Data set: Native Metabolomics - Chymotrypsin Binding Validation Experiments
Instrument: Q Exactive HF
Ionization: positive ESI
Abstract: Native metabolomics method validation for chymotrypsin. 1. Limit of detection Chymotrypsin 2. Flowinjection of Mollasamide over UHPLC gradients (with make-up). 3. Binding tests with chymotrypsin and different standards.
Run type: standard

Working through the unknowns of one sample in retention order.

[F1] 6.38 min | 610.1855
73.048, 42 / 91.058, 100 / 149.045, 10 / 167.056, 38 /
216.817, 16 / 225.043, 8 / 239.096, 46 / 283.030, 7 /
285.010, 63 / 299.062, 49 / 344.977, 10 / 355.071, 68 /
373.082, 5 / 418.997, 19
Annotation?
Reads as siloxane background ion.

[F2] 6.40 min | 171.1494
55.055, 8 = C4H7+ / 69.070, 3 / 72.045, 83 = C3H6NO+ (C6H13N lost) / 82.934, 6 /
83.086, 24 = C6H11+ (C3H8N2O lost) / 89.072, 100 = C3H9N2O+ (C6H10 lost) / 125.961, 3 / 130.967, 4 /
141.971, 14 / 142.979, 4 / 147.958, 5 / 148.977, 14 /
165.987, 5 / 171.150, 87 = C9H19N2O+ (precursor)
Identity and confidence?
Tentatively 3-Cyclohexyl-1,1-dimethylurea, CN(C)C(=O)NC1CCCCC1 (C9H18N2O, [M+H]+). A better scan would help confirm this.
Candidates for C9H18N2O [M+H]+, with the chance of each: 3-Cyclohexyl-1,1-dimethylurea, CN(C)C(=O)NC1CCCCC1 (51%); none of these (49%)

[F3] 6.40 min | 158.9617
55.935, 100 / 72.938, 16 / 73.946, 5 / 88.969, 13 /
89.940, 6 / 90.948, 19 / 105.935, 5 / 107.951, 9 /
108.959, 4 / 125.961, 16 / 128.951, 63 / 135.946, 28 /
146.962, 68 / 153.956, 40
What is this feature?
Reads as inorganic or metal-containing ion.

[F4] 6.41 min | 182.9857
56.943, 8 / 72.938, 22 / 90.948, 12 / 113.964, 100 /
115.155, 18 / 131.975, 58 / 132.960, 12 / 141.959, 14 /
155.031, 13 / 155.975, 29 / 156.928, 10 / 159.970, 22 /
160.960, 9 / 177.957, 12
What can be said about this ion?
Reads as inorganic or metal-containing ion.

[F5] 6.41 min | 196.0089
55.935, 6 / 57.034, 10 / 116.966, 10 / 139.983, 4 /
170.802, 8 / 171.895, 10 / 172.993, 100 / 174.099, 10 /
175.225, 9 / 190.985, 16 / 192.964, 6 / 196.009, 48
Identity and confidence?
Reads as inorganic or metal-containing ion.

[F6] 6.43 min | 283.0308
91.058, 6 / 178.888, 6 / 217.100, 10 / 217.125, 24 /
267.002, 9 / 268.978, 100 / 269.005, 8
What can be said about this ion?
Reads as inorganic or metal-containing ion.

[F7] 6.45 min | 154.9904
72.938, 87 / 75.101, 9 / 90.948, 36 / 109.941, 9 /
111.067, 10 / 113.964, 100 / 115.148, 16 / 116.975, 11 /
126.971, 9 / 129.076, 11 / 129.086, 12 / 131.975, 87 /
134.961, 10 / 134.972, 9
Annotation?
Reads as inorganic or metal-containing ion.

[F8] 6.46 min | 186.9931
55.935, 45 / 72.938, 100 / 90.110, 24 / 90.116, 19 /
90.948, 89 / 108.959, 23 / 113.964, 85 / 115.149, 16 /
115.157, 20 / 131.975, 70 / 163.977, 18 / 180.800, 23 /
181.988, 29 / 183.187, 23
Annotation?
Reads as inorganic or metal-containing ion.

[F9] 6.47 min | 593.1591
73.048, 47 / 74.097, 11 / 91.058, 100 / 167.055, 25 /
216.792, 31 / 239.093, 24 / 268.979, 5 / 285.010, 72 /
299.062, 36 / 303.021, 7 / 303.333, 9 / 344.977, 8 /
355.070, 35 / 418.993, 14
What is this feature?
Reads as siloxane background ion.

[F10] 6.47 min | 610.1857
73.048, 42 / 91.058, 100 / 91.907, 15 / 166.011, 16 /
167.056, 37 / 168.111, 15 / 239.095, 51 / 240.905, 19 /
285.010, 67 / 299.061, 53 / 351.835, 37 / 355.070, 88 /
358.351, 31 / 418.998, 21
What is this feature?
Reads as siloxane background ion.

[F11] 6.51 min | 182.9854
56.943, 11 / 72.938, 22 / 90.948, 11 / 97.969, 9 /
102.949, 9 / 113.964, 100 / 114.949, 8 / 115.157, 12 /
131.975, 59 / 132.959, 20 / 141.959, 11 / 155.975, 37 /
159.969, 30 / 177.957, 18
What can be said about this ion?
Reads as inorganic or metal-containing ion.

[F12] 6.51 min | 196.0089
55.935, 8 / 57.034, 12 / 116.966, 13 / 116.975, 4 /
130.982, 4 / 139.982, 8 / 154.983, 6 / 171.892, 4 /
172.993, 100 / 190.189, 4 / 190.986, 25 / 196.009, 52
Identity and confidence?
Reads as inorganic or metal-containing ion.

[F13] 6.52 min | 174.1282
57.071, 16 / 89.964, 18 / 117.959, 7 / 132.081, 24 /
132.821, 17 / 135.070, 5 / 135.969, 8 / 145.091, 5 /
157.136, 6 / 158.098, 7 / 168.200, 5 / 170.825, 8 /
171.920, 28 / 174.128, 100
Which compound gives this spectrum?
C12H16N+; most likely C12H15N as [M+H]+. No structure assigned.

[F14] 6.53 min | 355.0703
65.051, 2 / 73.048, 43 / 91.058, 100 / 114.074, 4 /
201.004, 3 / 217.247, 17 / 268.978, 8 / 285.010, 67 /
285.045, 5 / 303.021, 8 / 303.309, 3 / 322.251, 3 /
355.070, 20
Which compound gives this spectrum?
Reads as siloxane background ion.

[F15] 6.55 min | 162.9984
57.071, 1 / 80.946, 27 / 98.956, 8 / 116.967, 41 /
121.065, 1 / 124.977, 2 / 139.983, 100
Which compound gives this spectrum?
Reads as inorganic or metal-containing ion.

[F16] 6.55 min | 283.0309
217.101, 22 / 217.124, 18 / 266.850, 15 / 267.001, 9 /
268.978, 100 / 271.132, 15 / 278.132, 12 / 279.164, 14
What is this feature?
The ion is C12H12ClN2O2S+. A better scan would help confirm this. Some main peaks are unassigned, so the spectrum may be mixed.

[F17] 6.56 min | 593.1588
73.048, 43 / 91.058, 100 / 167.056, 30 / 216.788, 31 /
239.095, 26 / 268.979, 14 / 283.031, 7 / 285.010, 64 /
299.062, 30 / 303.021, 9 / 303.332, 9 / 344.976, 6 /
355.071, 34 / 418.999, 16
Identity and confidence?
Reads as siloxane background ion.

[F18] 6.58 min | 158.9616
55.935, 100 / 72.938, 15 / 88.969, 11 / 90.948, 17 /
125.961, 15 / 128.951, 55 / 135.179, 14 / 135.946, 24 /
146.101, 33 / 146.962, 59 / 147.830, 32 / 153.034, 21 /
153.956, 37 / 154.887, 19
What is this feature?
Reads as inorganic or metal-containing ion.

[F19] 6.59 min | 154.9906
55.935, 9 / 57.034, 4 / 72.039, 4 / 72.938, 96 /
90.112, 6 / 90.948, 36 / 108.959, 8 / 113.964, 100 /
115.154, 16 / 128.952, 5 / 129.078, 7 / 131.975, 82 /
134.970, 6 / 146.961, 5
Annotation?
Reads as inorganic or metal-containing ion.

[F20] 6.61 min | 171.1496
72.045, 80 = C3H6NO+ (C6H13N lost) / 72.943, 8 / 83.086, 23 = C6H11+ (C3H8N2O lost) / 89.072, 100 = C3H9N2O+ (C6H10 lost) /
89.892, 32 / 91.998, 10 / 141.159, 8 / 141.971, 11 /
148.978, 11 / 166.882, 15 / 166.895, 10 / 167.940, 9 /
168.999, 30 / 171.150, 94 = C9H19N2O+ (precursor)
Annotation?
C9H19N2O+; most likely C9H18N2O as [M+H]+. No structure assigned. A better scan would help confirm this.
Candidates for C9H18N2O [M+H]+, with the chance of each: 3-Cyclohexyl-1,1-dimethylurea, CN(C)C(=O)NC1CCCCC1 (16%); none of these (84%)

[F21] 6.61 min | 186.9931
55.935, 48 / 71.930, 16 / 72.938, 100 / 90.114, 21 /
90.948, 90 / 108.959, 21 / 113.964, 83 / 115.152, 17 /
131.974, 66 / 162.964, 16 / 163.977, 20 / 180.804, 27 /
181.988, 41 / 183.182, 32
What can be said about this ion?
Reads as inorganic or metal-containing ion.

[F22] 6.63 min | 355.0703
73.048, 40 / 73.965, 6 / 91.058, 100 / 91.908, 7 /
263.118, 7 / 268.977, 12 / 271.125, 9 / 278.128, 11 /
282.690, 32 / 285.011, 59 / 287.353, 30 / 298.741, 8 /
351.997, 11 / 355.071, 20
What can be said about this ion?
Reads as siloxane background ion.

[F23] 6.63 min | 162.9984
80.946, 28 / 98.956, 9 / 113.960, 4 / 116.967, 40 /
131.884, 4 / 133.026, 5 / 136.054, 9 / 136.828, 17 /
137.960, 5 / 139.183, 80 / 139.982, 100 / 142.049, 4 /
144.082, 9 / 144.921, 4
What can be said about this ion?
Reads as inorganic or metal-containing ion.

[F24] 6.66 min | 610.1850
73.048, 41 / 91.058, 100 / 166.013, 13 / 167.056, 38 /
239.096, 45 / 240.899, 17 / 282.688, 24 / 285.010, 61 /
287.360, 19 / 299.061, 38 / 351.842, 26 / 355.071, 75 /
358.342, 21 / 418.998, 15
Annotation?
Reads as siloxane background ion.

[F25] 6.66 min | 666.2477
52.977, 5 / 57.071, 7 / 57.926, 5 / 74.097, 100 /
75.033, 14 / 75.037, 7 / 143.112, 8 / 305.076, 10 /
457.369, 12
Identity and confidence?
No confident match or formula.

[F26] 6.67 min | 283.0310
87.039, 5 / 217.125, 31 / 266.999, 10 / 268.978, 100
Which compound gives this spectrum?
The ion is C12H12ClN2O2S+. A better scan would help confirm this. Some main peaks are unassigned, so the spectrum may be mixed.

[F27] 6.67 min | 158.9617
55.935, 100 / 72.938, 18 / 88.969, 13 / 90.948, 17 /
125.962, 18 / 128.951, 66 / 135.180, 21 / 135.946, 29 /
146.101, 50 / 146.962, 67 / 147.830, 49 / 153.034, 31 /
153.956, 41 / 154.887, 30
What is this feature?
Reads as inorganic or metal-containing ion.

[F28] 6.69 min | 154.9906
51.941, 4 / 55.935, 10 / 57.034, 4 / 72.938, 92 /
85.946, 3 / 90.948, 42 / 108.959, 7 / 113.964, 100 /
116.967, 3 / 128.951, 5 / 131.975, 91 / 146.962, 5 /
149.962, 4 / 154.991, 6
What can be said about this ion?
Reads as inorganic or metal-containing ion.

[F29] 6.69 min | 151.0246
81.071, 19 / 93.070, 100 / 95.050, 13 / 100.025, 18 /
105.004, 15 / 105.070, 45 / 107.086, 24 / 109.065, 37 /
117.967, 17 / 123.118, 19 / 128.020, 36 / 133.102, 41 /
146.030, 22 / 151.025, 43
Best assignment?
Not annotated.
